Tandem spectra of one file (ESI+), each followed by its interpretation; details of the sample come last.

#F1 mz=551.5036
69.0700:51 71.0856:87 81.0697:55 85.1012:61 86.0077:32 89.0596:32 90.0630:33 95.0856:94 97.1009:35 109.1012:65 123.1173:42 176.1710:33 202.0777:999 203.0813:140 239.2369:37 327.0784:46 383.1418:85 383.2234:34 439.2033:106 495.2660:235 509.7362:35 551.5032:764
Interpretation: Tentative composition C35H67O4+. This spectrum alone may not be enough to confirm it. It comes off at 12.3 min.

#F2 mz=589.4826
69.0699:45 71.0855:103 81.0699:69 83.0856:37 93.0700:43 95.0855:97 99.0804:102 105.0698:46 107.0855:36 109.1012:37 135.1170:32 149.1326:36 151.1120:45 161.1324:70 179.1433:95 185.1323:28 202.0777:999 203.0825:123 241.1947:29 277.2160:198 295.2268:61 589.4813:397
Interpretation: Tentative composition C37H65O5+. Another ion of the same compound would help confirm this. It comes off at 12.5 min.

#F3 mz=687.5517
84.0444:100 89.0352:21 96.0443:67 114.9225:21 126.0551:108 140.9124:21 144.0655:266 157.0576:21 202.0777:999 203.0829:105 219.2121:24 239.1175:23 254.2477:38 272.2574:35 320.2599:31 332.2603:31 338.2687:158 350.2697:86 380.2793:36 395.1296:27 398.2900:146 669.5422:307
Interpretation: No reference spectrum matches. No confident formula. Losses from the precursor: H2O to 669.5422. By mass alone: 144.0655 C6H10NO3+, 126.0551 C6H8NO2+, 96.0443 C5H6NO+, 84.0444 C4H6NO+. It comes off at 12.8 min.

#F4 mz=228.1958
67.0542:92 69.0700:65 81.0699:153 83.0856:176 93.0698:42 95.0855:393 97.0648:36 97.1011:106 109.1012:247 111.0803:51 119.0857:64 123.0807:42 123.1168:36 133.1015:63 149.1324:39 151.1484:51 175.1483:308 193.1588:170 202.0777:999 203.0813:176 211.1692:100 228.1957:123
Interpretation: The ion is C13H26NO2+. Estimated probability 1.00. It comes off at 12.5 min.
Fragment ions: 228.1957 C13H26NO2+ (precursor); 211.1692 C13H23O2+ (NH3 lost); 193.1588 C13H21O+ (H2O + NH3 lost); 175.1483 C13H19+ (2 H2O + NH3 lost); 151.1484 C11H19+ (C2H7NO2 lost); 133.1015 C10H13+ (C3H13NO2 lost); 123.0807 C8H11O+ (C5H15NO lost); 119.0857 C9H11+ (C4H15NO2 lost); 111.0803 C7H11O+ (C6H15NO lost); 109.1012 C8H13+ (C5H13NO2 lost); 97.1011 C7H13+ (C6H13NO2 lost); 95.0855 C7H11+ (C6H15NO2 lost); 93.0698 C7H9+ (C6H17NO2 lost); 83.0856 C6H11+ (C7H15NO2 lost); 81.0699 C6H9+ (C7H17NO2 lost); 69.0700 C5H9+ (C8H17NO2 lost); 67.0542 C5H7+ (C8H19NO2 lost)

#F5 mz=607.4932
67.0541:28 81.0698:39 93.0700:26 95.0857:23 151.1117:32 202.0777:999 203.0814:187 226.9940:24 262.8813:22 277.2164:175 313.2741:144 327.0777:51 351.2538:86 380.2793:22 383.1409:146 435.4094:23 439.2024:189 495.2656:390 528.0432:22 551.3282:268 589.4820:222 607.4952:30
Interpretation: The ion is C37H67O6+. It comes off at 12.6 min.

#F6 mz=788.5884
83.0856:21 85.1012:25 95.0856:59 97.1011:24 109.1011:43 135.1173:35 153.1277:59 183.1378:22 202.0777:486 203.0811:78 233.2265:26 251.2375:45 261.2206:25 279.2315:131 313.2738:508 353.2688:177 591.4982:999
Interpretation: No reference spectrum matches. No confident formula. By mass alone: 153.1277 C10H17O+, 95.0856 C7H11+. It comes off at 13.0 min.

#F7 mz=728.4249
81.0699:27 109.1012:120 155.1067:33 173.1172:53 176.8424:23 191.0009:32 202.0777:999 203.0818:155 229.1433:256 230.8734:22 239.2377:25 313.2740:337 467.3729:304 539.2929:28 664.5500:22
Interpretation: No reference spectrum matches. No confident formula. By mass alone: 173.1172 C9H17O3+, 109.1012 C8H13+. It comes off at 12.6 min.

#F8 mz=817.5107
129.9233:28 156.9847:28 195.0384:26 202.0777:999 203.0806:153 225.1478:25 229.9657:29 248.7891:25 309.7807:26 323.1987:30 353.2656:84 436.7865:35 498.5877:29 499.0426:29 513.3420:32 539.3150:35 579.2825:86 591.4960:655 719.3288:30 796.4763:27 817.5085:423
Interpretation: A weak lead: SQDG 32:0, C41H78O12S, [M+Na]+. Estimated probability 0.62. It comes off at 13.0 min.
Fragment ions: 817.5085 C41H78NaO12S+ (precursor); 591.4960 C35H68NaO5+; 353.2656 C19H38NaO4+

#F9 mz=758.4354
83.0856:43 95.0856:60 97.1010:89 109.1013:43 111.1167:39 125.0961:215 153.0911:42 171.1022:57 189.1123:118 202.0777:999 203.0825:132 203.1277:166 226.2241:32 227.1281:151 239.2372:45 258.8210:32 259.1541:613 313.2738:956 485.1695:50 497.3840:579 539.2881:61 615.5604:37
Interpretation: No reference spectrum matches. No confident formula. By mass alone: 125.0961 C8H13O+, 97.1010 C7H13+, 95.0856 C7H11+. It comes off at 12.9 min.

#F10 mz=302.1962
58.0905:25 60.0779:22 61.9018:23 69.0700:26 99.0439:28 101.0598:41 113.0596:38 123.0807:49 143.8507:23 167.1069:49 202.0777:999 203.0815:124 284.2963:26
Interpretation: Tentative composition C15H28NO5+. Another ion of the same compound would help confirm this. Some main peaks are unassigned, so the spectrum may be mixed. It comes off at 12.4 min.

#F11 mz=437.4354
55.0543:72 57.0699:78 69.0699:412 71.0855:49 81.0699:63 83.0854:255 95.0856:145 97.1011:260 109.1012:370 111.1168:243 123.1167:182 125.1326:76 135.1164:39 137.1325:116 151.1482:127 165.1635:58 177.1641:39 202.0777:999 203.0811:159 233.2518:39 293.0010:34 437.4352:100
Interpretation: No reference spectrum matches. No confident formula. By mass alone: 165.1635 C12H21+, 151.1482 C11H19+, 137.1325 C10H17+, 125.1326 C9H17+, 123.1167 C9H15+, 111.1168 C8H15+, 109.1012 C8H13+, 97.1011 C7H13+, 95.0856 C7H11+, 83.0854 C6H11+, 81.0699 C6H9+, 69.0699 C5H9+, 57.0699 C4H9+, 55.0543 C4H7+. It comes off at 12.7 min.

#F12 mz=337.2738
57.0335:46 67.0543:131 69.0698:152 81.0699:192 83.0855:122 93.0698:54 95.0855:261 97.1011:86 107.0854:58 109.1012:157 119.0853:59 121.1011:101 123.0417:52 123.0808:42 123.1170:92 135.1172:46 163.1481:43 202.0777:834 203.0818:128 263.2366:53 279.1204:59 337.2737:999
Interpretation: The ion is C21H37O3+. Estimated probability 1.00. It comes off at 13.0 min.
Fragment ions: 337.2737 C21H37O3+ (precursor); 263.2366 C18H31O+ (C3H6O2 lost); 163.1481 C12H19+ (C9H18O3 lost); 135.1172 C10H15+; 123.1170 C9H15+; 123.0808 C8H11O+; 121.1011 C9H13+; 119.0853 C9H11+; 109.1012 C8H13+; 107.0854 C8H11+; 97.1011 C7H13+; 95.0855 C7H11+; 93.0698 C7H9+; 83.0855 C6H11+; 81.0699 C6H9+; 69.0698 C5H9+; 67.0543 C5H7+; 57.0335 C3H5O+

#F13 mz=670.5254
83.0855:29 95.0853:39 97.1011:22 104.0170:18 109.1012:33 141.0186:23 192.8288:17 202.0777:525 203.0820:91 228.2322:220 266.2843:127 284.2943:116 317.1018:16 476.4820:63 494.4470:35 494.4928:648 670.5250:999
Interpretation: Tentative composition C38H72NO8+. Likely class: Sphingolipids. Estimated probability 0.87. It comes off at 13.3 min.
Fragment ions: 670.5250 C38H72NO8+ (precursor); 494.4928 C32H64NO2+ (C6H8O6 lost); 476.4820 C32H62NO+ (C6H10O7 lost); 284.2943 C18H38NO+; 266.2843 C18H36N+; 228.2322 C14H30NO+; 109.1012 C8H13+; 95.0853 C7H11+; 83.0855 C6H11+

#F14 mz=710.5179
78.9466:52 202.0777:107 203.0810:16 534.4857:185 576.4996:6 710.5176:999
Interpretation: [M+Na]+ of C38H73NO9; a weak lead is alpha-glucuronyl ceramide, CCCCCCCCCCCCCCCC(O)C(COC1OC(C(=O)O)C(O)C(O)C1O)NC(=O)CCCCCCCCCCCCC or something close to it. Likely class: Sphingolipids. Another ion of the same compound would help confirm this. Estimated probability 0.67. It comes off at 13.4 min.
Fragment ions: 710.5176 C38H73NNaO9+ (precursor); 534.4857 C32H65NNaO3+ (C6H8O6 lost)

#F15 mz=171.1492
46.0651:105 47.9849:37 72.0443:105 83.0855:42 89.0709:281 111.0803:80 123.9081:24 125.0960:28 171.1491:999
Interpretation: [M+H]+ of C9H18N2O, probably 3-Cyclohexyl-1,1-dimethylurea, CN(C)C(=O)NC1CCCCC1. Likely class: Organic carbonic acids and derivatives. Estimated probability 0.87. It comes off at 12.3 min.
Ranked candidates for C9H18N2O [M+H]+: 87% 3-Cyclohexyl-1,1-dimethylurea, CN(C)C(=O)NC1CCCCC1; 13% none of these
Fragment ions: 171.1491 C9H19N2O+ (precursor); 125.0960 C8H13O+ (CH6N2 lost); 111.0803 C7H11O+ (C2H8N2 lost); 89.0709 C3H9N2O+ (C6H10 lost); 83.0855 C6H11+ (C3H8N2O lost); 72.0443 C3H6NO+ (C6H13N lost); 46.0651 C2H8N+ (C7H11NO lost)

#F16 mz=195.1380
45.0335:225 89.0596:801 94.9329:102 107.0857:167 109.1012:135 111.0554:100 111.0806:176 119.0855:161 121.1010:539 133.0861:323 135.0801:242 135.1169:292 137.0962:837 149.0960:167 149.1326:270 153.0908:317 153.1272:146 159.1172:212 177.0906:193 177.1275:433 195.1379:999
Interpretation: C12H19O2+; most likely C12H18O2 as [M+H]+. No structure assigned. Estimated probability 0.85. It comes off at 13.3 min.
Fragment ions: 195.1379 C12H19O2+ (precursor); 177.1275 C12H17O+ (H2O lost); 159.1172 C12H15+ (2 H2O lost); 153.1272 C10H17O+ (C2H2O lost); 153.0908 C9H13O2+ (C3H6 lost); 149.1326 C11H17+ (CH2O2 lost); 149.0960 C10H13O+ (C2H6O lost); 137.0962 C9H13O+ (C3H6O lost); 135.1169 C10H15+ (C2H4O2 lost); 135.0801 C9H11O+ (C3H8O lost); 121.1010 C9H13+ (C3H6O2 lost); 119.0855 C9H11+ (C3H8O2 lost); 111.0806 C7H11O+ (C5H8O lost); 109.1012 C8H13+ (C4H6O2 lost); 107.0857 C8H11+ (C4H8O2 lost); 45.0335 C2H5O+ (C10H14O lost)

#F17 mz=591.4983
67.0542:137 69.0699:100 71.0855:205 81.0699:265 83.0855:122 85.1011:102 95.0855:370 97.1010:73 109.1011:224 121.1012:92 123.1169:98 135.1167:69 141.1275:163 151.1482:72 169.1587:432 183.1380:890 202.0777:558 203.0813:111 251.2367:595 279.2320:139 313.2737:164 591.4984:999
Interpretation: Tentative composition C37H67O5+. Estimated probability 0.65. It comes off at 12.9 min.
Fragment ions: 591.4984 C37H67O5+ (precursor); 313.2737 C19H37O3+; 279.2320 C18H31O2+; 251.2367 C17H31O+; 183.1380 C11H19O2+; 169.1587 C11H21O+; 151.1482 C11H19+; 141.1275 C9H17O+; 135.1167 C10H15+; 123.1169 C9H15+; 121.1012 C9H13+; 109.1011 C8H13+; 97.1010 C7H13+; 95.0855 C7H11+; 85.1011 C6H13+; 83.0855 C6H11+; 81.0699 C6H9+; 71.0855 C5H11+; 69.0699 C5H9+; 67.0542 C5H7+

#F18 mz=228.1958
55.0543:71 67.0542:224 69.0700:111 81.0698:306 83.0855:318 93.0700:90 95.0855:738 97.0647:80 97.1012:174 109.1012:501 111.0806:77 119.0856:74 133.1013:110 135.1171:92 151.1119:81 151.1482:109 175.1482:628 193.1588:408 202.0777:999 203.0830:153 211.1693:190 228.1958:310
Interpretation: The ion is C13H26NO2+. Estimated probability 1.00. It comes off at 12.9 min.
Fragment ions: 228.1958 C13H26NO2+ (precursor); 211.1693 C13H23O2+ (NH3 lost); 193.1588 C13H21O+ (H2O + NH3 lost); 175.1482 C13H19+ (2 H2O + NH3 lost); 151.1482 C11H19+ (C2H7NO2 lost); 151.1119 C10H15O+ (C3H11NO lost); 135.1171 C10H15+ (C3H11NO2 lost); 133.1013 C10H13+ (C3H13NO2 lost); 119.0856 C9H11+ (C4H15NO2 lost); 111.0806 C7H11O+ (C6H15NO lost); 109.1012 C8H13+ (C5H13NO2 lost); 97.1012 C7H13+ (C6H13NO2 lost); 97.0647 C6H9O+ (C7H17NO lost); 95.0855 C7H11+ (C6H15NO2 lost); 93.0700 C7H9+ (C6H17NO2 lost); 83.0855 C6H11+ (C7H15NO2 lost); 81.0698 C6H9+ (C7H17NO2 lost); 69.0700 C5H9+ (C8H17NO2 lost); 67.0542 C5H7+ (C8H19NO2 lost); 55.0543 C4H7+ (C9H19NO2 lost)

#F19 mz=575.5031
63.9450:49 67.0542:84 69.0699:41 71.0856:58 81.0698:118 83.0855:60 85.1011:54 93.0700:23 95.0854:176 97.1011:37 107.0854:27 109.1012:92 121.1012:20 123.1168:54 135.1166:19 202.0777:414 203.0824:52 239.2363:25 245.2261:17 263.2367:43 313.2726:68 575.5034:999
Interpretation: Tentative composition C37H67O4+. This spectrum alone may not be enough to confirm it. Estimated probability 0.68. It comes off at 12.9 min.
Fragment ions: 575.5034 C37H67O4+ (precursor); 263.2367 C18H31O+; 245.2261 C18H29+; 239.2363 C16H31O+; 135.1166 C10H15+; 123.1168 C9H15+; 121.1012 C9H13+; 109.1012 C8H13+; 107.0854 C8H11+; 97.1011 C7H13+; 95.0854 C7H11+; 93.0700 C7H9+; 85.1011 C6H13+; 83.0855 C6H11+; 81.0698 C6H9+; 71.0856 C5H11+; 69.0699 C5H9+; 67.0542 C5H7+

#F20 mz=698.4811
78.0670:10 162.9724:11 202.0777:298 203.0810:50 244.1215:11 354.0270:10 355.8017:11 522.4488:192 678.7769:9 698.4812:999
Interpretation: C36H69NNaO10+; most likely C36H69NO10 as [M+Na]+. No structure assigned. Another ion of the same compound would help confirm this. Estimated probability 0.88. It comes off at 12.8 min.
Fragment ions: 698.4812 C36H69NNaO10+ (precursor); 522.4488 C30H61NNaO4+ (C6H8O6 lost)

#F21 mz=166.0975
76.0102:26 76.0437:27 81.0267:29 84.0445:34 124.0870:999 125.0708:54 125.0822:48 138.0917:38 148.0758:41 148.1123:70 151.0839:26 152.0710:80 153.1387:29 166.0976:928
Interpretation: C8H12N3O+; most likely C8H11N3O as [M+H]+. No structure assigned. A better scan would help confirm this. Estimated probability 0.89. It comes off at 13.2 min.
Ranked candidates for C8H11N3O [M+H]+: 15% N-(4,6-dimethylpyrimidin-2-yl)acetamide, CC(=O)Nc1nc(C)cc(C)n1; 85% none of these
Fragment ions: 166.0976 C8H12N3O+ (precursor); 125.0708 C6H9N2O+ (C2H3N lost); 124.0870 C6H10N3+ (C2H2O lost)

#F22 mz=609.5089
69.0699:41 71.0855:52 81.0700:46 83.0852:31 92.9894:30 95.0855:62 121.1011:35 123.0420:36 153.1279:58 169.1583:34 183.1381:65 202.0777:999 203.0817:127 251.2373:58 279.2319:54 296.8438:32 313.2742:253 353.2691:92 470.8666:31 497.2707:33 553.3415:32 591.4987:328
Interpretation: The ion is C37H69O6+. It comes off at 13.0 min.

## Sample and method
Listed for the study as a whole: Synechococcus, environmental samples
Mass spectrometer: Orbitrap Exploris 480
Sample: method: Pos mode, MS2, Orbitrap Exploris 480, C18; material: algal extract only
Data set: DOM Interlab Ring Trial LCMS - Lab 26
MassIVE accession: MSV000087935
